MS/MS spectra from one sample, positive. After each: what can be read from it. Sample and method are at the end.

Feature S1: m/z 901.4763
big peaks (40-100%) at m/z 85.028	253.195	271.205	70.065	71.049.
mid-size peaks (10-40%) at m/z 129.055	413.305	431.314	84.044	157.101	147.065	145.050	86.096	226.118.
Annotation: Fragments with one fitting formula: 157.101 C12H13+, 145.050 C6H9O4+, 129.055 C6H9O3+, 86.096 C5H12N+, 85.028 C4H5O2+, 84.044 C4H6NO+, 71.049 C4H7O+, 70.065 C4H8N+. It comes off at 246 s.

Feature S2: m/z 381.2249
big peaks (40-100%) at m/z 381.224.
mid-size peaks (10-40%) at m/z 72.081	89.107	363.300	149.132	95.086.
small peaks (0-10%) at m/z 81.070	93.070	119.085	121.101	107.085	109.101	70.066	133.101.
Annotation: Fragments with one fitting formula: 149.132 C11H17+, 133.101 C10H13+, 121.101 C9H13+, 119.085 C9H11+, 109.101 C8H13+, 107.085 C8H11+, 95.086 C7H11+, 93.070 C7H9+, 89.107 C4H13N2+, 81.070 C6H9+, 72.081 C4H10N+, 70.066 C4H8N+. It comes off at 247 s.

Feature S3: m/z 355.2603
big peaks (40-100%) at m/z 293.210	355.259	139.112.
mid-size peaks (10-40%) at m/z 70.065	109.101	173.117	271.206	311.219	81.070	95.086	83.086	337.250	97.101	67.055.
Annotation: Mass differences fit H2O to 337.250. Fragments with one fitting formula: 173.117 C9H17O3+, 139.112 C9H15O+, 109.101 C8H13+, 97.101 C7H13+, 95.086 C7H11+, 83.086 C6H11+, 81.070 C6H9+, 70.065 C4H8N+, 67.055 C5H7+. It comes off at 247 s.

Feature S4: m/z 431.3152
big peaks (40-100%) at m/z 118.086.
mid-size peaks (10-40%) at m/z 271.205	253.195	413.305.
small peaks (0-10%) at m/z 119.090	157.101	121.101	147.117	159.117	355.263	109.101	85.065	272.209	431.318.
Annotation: Tentative composition C27H43O4+. A better scan would help confirm this. Some main peaks are unassigned, so the spectrum may be mixed. It comes off at 248 s.

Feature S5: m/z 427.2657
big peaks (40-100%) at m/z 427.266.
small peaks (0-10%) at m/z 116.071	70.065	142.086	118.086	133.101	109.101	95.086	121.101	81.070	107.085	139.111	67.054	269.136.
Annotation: Fragments with one fitting formula: 142.086 C7H12NO2+, 133.101 C10H13+, 121.101 C9H13+, 118.086 C5H12NO2+, 116.071 C5H10NO2+, 109.101 C8H13+, 107.085 C8H11+, 95.086 C7H11+, 81.070 C6H9+, 70.065 C4H8N+, 67.054 C5H7+. It comes off at 248 s.

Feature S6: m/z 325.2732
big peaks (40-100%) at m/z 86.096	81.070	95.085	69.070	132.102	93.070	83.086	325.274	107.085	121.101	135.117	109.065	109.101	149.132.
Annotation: Fragments with one fitting formula: 149.132 C11H17+, 135.117 C10H15+, 121.101 C9H13+, 109.101 C8H13+, 109.065 C7H9O+, 107.085 C8H11+, 95.085 C7H11+, 93.070 C7H9+, 86.096 C5H12N+, 83.086 C6H11+, 81.070 C6H9+, 69.070 C5H9+. It comes off at 249 s.

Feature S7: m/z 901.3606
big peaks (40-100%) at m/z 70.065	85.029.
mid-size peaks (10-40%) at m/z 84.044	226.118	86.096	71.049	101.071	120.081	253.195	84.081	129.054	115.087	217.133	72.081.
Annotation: Fragments with one fitting formula: 129.054 C6H9O3+, 120.081 C8H10N+, 115.087 C5H11N2O+, 101.071 C4H9N2O+, 86.096 C5H12N+, 85.029 C4H5O2+, 84.081 C5H10N+, 84.044 C4H6NO+, 72.081 C4H10N+, 71.049 C4H7O+, 70.065 C4H8N+. It comes off at 249 s.

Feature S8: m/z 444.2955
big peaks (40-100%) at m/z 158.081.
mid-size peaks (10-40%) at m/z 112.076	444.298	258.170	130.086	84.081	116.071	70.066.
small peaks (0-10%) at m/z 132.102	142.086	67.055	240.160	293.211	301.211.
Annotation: Tentative composition C23H42NO7+. The call may need more than this one scan. It comes off at 250 s.
Assigned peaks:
  67.055 = C5H7+
  70.066 = C4H8N+
  84.081 = C5H10N+
  112.076 = C6H10NO+
  116.071 = C5H10NO2+
  130.086 = C6H12NO2+
  132.102 = C6H14NO2+
  142.086 = C7H12NO2+
  158.081 = C7H12NO3+
  240.160 = C13H22NO3+
  258.170 = C13H24NO4+
  293.211 = C18H29O3+
  444.298 = C23H42NO7+ (precursor)

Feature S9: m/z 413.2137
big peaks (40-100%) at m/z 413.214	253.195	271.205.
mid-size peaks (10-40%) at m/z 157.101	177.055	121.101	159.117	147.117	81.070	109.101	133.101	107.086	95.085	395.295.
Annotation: C19H34NaO8+; most likely C19H34O8 as [M+Na]+. No structure assigned. A better scan would help confirm this. It comes off at 250 s.
Assigned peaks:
  81.070 = C6H9+
  95.085 = C7H11+
  107.086 = C8H11+
  109.101 = C8H13+
  121.101 = C9H13+
  133.101 = C10H13+
  147.117 = C11H15+
  157.101 = C12H13+
  159.117 = C12H15+
  177.055 = C10H9O3+
  413.214 = C19H34NaO8+ (precursor)

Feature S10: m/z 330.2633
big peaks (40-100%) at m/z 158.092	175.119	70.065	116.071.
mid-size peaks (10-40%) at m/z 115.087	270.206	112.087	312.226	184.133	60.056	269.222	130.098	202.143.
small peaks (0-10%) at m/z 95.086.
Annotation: Tentative composition C18H36NO4+. It comes off at 250 s.

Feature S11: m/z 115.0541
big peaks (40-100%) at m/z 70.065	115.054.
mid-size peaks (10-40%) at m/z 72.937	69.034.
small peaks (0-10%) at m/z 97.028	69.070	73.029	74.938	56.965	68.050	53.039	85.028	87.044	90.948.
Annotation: Not annotated. It comes off at 251 s.

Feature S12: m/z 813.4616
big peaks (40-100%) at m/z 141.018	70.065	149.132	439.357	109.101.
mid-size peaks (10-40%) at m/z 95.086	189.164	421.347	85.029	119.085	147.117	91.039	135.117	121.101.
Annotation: Fragments with one fitting formula: 149.132 C11H17+, 147.117 C11H15+, 141.018 C6H5O4+, 135.117 C10H15+, 121.101 C9H13+, 119.085 C9H11+, 109.101 C8H13+, 95.086 C7H11+, 91.039 C3H7O3+, 85.029 C4H5O2+, 70.065 C4H8N+. It comes off at 251 s.

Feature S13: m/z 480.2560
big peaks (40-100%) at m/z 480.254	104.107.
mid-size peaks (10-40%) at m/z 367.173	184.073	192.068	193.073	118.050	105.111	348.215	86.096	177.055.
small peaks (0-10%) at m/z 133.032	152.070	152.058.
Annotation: Fragments with one fitting formula: 152.070 C8H10NO2+, 118.050 C4H8NO3+, 104.107 C5H14NO+, 86.096 C5H12N+. It comes off at 252 s.

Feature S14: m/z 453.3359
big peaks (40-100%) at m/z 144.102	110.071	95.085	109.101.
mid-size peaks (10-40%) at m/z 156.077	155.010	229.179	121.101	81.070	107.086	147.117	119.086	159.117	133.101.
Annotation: Fragments with one fitting formula: 159.117 C12H15+, 156.077 C6H10N3O2+, 147.117 C11H15+, 144.102 C7H14NO2+, 133.101 C10H13+, 121.101 C9H13+, 119.086 C9H11+, 110.071 C5H8N3+, 109.101 C8H13+, 107.086 C8H11+, 95.085 C7H11+, 81.070 C6H9+. It comes off at 252 s.

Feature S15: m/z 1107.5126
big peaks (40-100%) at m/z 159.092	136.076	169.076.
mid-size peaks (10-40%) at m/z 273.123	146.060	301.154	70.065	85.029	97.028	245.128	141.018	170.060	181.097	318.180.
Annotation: Tentative composition C56H71N10O14+. It comes off at 253 s.
Assigned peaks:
  70.065 = C4H8N+
  85.029 = C4H5O2+
  97.028 = C5H5O2+
  136.076 = C8H10NO+
  141.018 = C6H5O4+
  146.060 = C9H8NO+
  159.092 = C10H11N2+
  169.076 = C11H9N2+
  170.060 = C11H8NO+
  181.097 = C9H13N2O2+
  245.128 = C14H17N2O2+
  273.123 = C15H17N2O3+
  318.180 = C17H24N3O3+

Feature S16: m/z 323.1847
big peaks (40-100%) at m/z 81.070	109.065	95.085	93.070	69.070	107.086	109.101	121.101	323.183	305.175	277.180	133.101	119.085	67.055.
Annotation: Mass differences fit H2O to 305.175, CH2O2 to 277.180. Fragments with one fitting formula: 133.101 C10H13+, 121.101 C9H13+, 119.085 C9H11+, 109.101 C8H13+, 109.065 C7H9O+, 107.086 C8H11+, 95.085 C7H11+, 93.070 C7H9+, 81.070 C6H9+, 69.070 C5H9+, 67.055 C5H7+. It comes off at 255 s.

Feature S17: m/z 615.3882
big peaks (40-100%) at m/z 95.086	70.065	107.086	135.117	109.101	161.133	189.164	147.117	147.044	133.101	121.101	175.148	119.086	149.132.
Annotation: Fragments with one fitting formula: 161.133 C12H17+, 149.132 C11H17+, 147.117 C11H15+, 135.117 C10H15+, 133.101 C10H13+, 121.101 C9H13+, 119.086 C9H11+, 109.101 C8H13+, 107.086 C8H11+, 95.086 C7H11+, 70.065 C4H8N+. It comes off at 255 s.

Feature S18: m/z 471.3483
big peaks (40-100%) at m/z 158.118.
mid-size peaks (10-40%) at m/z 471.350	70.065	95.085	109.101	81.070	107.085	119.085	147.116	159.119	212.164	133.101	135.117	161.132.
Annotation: Fragments with one fitting formula: 161.132 C12H17+, 158.118 C8H16NO2+, 147.116 C11H15+, 135.117 C10H15+, 133.101 C10H13+, 119.085 C9H11+, 109.101 C8H13+, 107.085 C8H11+, 95.085 C7H11+, 81.070 C6H9+, 70.065 C4H8N+. It comes off at 255 s.

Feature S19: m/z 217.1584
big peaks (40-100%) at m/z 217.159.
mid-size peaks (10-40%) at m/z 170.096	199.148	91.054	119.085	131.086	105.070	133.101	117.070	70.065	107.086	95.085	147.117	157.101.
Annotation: Mass differences fit H2O to 199.148. Fragments with one fitting formula: 157.101 C12H13+, 147.117 C11H15+, 133.101 C10H13+, 131.086 C10H11+, 119.085 C9H11+, 117.070 C9H9+, 107.086 C8H11+, 105.070 C8H9+, 95.085 C7H11+, 91.054 C7H7+. It comes off at 256 s.

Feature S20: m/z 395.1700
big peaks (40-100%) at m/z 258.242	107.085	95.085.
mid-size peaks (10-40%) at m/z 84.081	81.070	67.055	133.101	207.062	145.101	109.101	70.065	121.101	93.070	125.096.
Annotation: Fragments with one fitting formula: 145.101 C11H13+, 133.101 C10H13+, 125.096 C8H13O+, 121.101 C9H13+, 109.101 C8H13+, 107.085 C8H11+, 95.085 C7H11+, 93.070 C7H9+, 84.081 C5H10N+, 81.070 C6H9+, 70.065 C4H8N+, 67.055 C5H7+. It comes off at 256 s.

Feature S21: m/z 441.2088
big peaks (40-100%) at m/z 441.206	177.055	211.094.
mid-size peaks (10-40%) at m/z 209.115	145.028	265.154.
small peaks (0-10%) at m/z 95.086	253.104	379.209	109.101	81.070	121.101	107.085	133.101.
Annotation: Fragments with one fitting formula: 133.101 C10H13+, 121.101 C9H13+, 109.101 C8H13+, 107.085 C8H11+, 95.086 C7H11+, 81.070 C6H9+. Formula candidates: C20H34NaO9+ 0.20. It comes off at 256 s.

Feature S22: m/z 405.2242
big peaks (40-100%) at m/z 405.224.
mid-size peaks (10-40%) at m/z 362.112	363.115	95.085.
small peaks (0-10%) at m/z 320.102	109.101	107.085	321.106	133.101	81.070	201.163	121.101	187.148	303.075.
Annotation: Fragments with one fitting formula: 121.101 C9H13+, 109.101 C8H13+, 107.085 C8H11+, 95.085 C7H11+, 81.070 C6H9+. It comes off at 257 s.

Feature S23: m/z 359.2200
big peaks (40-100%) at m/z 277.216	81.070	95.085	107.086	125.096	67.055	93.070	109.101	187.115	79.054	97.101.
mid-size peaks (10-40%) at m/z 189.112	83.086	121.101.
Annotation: Fragments with one fitting formula: 125.096 C8H13O+, 121.101 C9H13+, 109.101 C8H13+, 107.086 C8H11+, 97.101 C7H13+, 95.085 C7H11+, 93.070 C7H9+, 83.086 C6H11+, 81.070 C6H9+, 79.054 C6H7+, 67.055 C5H7+. It comes off at 259 s.

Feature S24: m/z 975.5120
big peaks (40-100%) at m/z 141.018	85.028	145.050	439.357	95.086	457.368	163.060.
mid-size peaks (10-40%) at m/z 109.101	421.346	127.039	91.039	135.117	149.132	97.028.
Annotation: Fragments with one fitting formula: 163.060 C6H11O5+, 149.132 C11H17+, 145.050 C6H9O4+, 141.018 C6H5O4+, 135.117 C10H15+, 127.039 C6H7O3+, 109.101 C8H13+, 97.028 C5H5O2+, 95.086 C7H11+, 91.039 C3H7O3+, 85.028 C4H5O2+. It comes off at 259 s.

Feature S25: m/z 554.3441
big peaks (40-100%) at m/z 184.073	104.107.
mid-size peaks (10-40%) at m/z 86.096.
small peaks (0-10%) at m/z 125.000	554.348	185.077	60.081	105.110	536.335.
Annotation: Tentatively the lipid PC 18:0;O (C26H52NO9P, [M+H]+). It comes off at 259 s.
Assigned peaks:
  60.081 = C3H10N+
  86.096 = C5H12N+
  104.107 = C5H14NO+
  125.000 = C2H6O4P+
  184.073 = C5H15NO4P+
  554.348 = C26H53NO9P+ (precursor)

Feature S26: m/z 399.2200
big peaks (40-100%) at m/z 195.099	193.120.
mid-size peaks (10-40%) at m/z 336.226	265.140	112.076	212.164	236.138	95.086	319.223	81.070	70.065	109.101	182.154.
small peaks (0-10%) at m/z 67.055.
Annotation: Fragments with one fitting formula: 112.076 C6H10NO+, 109.101 C8H13+, 95.086 C7H11+, 81.070 C6H9+, 70.065 C4H8N+, 67.055 C5H7+. It comes off at 261 s.

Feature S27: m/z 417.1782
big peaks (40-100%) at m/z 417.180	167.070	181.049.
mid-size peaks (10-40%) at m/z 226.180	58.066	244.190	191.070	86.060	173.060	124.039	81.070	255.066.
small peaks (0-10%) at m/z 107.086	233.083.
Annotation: Tentative composition C23H26N2NaO4+. A better scan would help confirm this. It comes off at 261 s.
Assigned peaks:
  58.066 = C3H8N+
  81.070 = C6H9+
  86.060 = C4H8NO+
  107.086 = C8H11+
  124.039 = C6H6NO2+
  167.070 = C9H11O3+
  173.060 = C11H9O2+
  181.049 = C9H9O4+
  191.070 = C11H11O3+
  417.180 = C23H26N2NaO4+ (precursor)

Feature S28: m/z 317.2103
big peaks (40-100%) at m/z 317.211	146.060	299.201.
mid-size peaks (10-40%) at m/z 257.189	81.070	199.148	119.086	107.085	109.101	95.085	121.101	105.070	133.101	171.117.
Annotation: C20H29O3+; most likely C20H28O3 as [M+H]+. No structure assigned. It comes off at 261 s.
Structure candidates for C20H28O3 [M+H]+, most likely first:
  hydroxyretinoate, CC(C=CC1=C(C)C(O)CCC1(C)C)=CC=CC(C)=CC(=O)O 40%
  18-hydroxyretinoate, CC(C=CC1=C(CO)CCCC1(C)C)=CC=CC(C)=CC(=O)O 3%
  other 57%
Assigned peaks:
  81.070 = C6H9+
  95.085 = C7H11+
  105.070 = C8H9+
  107.085 = C8H11+
  109.101 = C8H13+
  119.086 = C9H11+
  121.101 = C9H13+
  133.101 = C10H13+
  171.117 = C13H15+
  199.148 = C15H19+
  257.189 = C18H25O+ loss of C2H4O2
  299.201 = C20H27O2+ loss of H2O
  317.211 = C20H29O3+ (precursor)

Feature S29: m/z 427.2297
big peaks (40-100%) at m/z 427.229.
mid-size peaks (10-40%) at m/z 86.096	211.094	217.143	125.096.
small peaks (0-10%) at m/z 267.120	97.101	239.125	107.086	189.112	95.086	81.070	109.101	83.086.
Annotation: Fragments with one fitting formula: 125.096 C8H13O+, 109.101 C8H13+, 107.086 C8H11+, 97.101 C7H13+, 95.086 C7H11+, 86.096 C5H12N+, 83.086 C6H11+, 81.070 C6H9+. It comes off at 263 s.

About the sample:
Source given for the study: C57BL/6N
Acquired on: Q Exactive
Time: surgery
Material: control food
Extract: methanol-water (1:1)
Latitude and longitude as deposited: 42.06 N, 87.67 W
Method: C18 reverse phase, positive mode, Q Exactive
Project: ONR Primary - Stool
Accession: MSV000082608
